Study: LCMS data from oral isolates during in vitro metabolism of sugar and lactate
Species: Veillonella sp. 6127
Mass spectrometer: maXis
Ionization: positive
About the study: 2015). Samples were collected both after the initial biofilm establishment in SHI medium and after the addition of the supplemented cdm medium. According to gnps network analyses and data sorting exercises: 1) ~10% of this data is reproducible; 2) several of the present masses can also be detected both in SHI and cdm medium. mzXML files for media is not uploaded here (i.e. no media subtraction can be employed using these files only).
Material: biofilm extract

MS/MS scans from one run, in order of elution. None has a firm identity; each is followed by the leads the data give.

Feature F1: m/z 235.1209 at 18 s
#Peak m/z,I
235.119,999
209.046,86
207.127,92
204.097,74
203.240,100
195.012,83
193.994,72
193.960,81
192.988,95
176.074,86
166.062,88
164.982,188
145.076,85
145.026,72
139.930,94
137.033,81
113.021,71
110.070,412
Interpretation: The ion is C11H15N4O2+. A better scan would help confirm this.

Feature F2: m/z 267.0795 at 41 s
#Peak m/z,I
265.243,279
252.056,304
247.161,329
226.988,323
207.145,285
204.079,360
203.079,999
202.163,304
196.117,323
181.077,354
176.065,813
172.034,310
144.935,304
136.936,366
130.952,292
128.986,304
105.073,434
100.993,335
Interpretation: Losses from the precursor: C3H2O3 to 181.077. Best ion formula, uncertain: C10H16N2NaO3S+. A better scan would help confirm this.

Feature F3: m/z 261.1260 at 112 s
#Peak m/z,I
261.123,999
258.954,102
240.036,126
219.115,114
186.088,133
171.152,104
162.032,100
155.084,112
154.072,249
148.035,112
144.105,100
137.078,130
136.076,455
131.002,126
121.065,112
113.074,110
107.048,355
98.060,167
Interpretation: Losses from the precursor: C2H2O to 219.115. Tentatively cyclo(tyrosyl-prolyl), O=C1NC(Cc2ccc(O)cc2)C(=O)N2CCCC12 or a related isomer (C14H16N2O3, [M+H]+).

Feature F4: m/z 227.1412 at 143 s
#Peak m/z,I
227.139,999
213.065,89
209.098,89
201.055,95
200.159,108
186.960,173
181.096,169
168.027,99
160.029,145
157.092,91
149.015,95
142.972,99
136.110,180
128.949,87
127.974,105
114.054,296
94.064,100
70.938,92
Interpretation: Best ion formula, uncertain: C11H19N2O3+. A better scan would help confirm this.

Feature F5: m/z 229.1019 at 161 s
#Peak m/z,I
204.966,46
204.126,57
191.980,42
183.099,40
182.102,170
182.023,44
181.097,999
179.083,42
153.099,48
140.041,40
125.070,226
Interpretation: Losses from the precursor: CH4S to 181.097. Tentatively cyclo(methionylpropyl), CSCCC1NC(=O)C2CCCN2C1=O or a related isomer (C10H16N2O2S, [M+H]+). A better scan would help confirm this.
Structure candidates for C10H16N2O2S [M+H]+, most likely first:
cyclo(methionylpropyl), CSCCC1NC(=O)C2CCCN2C1=O, p=55%
not listed, p=45%

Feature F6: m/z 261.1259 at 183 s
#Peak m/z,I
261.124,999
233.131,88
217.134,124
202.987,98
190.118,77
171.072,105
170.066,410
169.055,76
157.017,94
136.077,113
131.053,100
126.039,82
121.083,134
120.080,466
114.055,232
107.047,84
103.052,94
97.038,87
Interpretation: Losses from the precursor: CO to 233.131, CO2 to 217.134. Ion C14H17N2O3+, likely [M+H]+ of C14H16N2O3; structure open.

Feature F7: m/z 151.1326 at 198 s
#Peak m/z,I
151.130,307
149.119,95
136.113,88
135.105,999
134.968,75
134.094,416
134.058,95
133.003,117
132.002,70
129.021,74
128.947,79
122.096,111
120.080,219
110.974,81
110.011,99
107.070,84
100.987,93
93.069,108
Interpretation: Low-mass fragments fit 107.070 C4H11O3+. No confident formula. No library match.

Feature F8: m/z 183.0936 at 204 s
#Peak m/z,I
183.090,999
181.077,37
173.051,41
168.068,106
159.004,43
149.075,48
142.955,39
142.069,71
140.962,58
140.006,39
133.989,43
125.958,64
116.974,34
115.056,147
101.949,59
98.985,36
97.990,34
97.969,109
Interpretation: The ion is C12H11N2+. A better scan would help confirm this.
